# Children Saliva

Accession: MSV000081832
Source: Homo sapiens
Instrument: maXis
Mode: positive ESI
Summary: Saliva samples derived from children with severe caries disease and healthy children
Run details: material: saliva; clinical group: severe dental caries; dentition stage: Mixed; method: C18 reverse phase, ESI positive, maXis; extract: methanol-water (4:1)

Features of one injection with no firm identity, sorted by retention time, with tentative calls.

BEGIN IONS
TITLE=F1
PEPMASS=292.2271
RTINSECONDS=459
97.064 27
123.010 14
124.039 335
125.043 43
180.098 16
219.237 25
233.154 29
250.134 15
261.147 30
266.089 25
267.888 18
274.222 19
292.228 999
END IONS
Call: Ion C18H30NO2+, likely [M+H]+ of C18H29NO2; structure open.
Assigned peaks: 97.064: C6H9O+ | 124.039: C6H6NO2+ | 233.154: C15H21O2+ (loss of C3H9N) | 292.228: precursor

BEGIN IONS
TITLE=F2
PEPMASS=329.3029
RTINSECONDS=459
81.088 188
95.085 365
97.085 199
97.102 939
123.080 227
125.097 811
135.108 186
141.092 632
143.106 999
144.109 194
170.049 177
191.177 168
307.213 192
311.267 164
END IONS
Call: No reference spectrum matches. Formula: undetermined. Low-mass fragments fit 97.102 C7H13+.

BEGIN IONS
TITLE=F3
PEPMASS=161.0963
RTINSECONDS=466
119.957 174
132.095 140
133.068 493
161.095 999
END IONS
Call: Ion C11H13O+, likely [M+H]+ of C11H12O; structure open.

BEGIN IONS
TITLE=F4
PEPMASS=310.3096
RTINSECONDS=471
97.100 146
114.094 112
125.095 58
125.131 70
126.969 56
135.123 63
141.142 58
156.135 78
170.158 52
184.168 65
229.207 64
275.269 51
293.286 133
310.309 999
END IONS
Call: Ion formula probably C20H40NO+.

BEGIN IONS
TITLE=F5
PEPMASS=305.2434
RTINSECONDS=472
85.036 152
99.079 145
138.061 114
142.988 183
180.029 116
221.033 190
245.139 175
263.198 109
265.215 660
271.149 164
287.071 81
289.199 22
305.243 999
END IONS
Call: Ion formula probably C18H34NaO2+. Another ion of the same compound would help confirm this.

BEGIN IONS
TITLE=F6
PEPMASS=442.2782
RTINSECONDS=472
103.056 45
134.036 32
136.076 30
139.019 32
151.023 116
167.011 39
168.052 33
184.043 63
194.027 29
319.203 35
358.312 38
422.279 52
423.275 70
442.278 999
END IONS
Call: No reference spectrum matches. Formula: undetermined. Low-mass fragments fit 136.076 C8H10NO+.

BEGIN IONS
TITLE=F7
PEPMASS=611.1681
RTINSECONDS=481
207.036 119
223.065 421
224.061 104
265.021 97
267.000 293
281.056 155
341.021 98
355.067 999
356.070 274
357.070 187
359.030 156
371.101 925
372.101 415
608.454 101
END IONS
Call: Likely siloxane background ion.

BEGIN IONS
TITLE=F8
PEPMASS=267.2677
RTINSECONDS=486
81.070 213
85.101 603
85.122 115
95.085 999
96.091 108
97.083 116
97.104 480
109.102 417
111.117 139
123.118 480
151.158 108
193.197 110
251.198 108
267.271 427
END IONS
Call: Ion C18H35O+, likely [M+H]+ of C18H34O; structure open. This scan alone may not settle the call.
Assigned peaks: 81.070: C6H9+ | 85.101: C6H13+ | 95.085: C7H11+ | 109.102: C8H13+ | 111.117: C8H15+ | 267.271: precursor

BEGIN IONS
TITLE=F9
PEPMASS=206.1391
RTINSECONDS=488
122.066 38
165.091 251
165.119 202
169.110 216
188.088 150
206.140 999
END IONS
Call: Ion formula probably C9H20NO4+.

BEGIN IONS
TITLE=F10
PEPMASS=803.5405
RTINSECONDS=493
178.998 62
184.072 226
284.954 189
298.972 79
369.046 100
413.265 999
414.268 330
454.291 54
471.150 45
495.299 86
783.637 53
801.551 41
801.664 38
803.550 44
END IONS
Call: Ion formula probably C48H76NaO8+. This scan alone may not settle the call.
Assigned peaks: 184.072: C9H12O4+• | 413.265: C24H38NaO4+ | 803.550: precursor

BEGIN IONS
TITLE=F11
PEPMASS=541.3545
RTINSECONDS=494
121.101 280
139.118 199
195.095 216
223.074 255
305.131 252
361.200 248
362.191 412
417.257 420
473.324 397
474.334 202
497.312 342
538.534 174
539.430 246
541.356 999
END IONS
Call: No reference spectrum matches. Formula: undetermined. Low-mass fragments fit 121.101 C9H13+.

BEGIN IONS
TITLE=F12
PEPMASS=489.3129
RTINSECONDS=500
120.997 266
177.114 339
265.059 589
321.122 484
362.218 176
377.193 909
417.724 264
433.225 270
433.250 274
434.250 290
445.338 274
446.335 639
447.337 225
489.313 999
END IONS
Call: Ion formula probably C29H46O4P+. This scan alone may not settle the call. Much of the strong signal is not assigned to this ion.

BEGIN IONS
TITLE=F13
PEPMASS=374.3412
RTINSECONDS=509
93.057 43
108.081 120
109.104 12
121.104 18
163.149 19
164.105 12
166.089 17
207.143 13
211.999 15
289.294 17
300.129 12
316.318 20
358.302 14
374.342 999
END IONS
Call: Ion C25H44NO+, likely [M+H]+ of C25H43NO; structure open.
Assigned peaks: 93.057: C6H7N+• | 108.081: C7H10N+ | 163.149: C12H19+ | 374.342: precursor
Ranked candidates for C25H43NO [M+H]+: N-(4-methylphenyl)octadecanamide, CCCCCCCCCCCCCCCCCC(=O)Nc1ccc(C)cc1 (0.35) | N-methyl-N-phenyloctadecanamide, CCCCCCCCCCCCCCCCCC(=O)N(C)c1ccccc1 (0.05) | other (0.60)

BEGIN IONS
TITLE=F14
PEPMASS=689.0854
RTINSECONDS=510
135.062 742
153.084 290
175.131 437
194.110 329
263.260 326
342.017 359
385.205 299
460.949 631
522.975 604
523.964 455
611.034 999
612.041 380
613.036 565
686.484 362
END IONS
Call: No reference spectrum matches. Formula: undetermined. Neutral losses: C6H6 to 611.034.

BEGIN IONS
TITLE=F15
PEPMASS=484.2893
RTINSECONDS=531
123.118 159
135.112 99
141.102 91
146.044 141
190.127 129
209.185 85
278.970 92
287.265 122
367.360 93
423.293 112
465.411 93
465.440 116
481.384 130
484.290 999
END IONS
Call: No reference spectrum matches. Formula: undetermined. Low-mass fragments fit 135.112 C5H15N2O2+, 123.118 C9H15+.
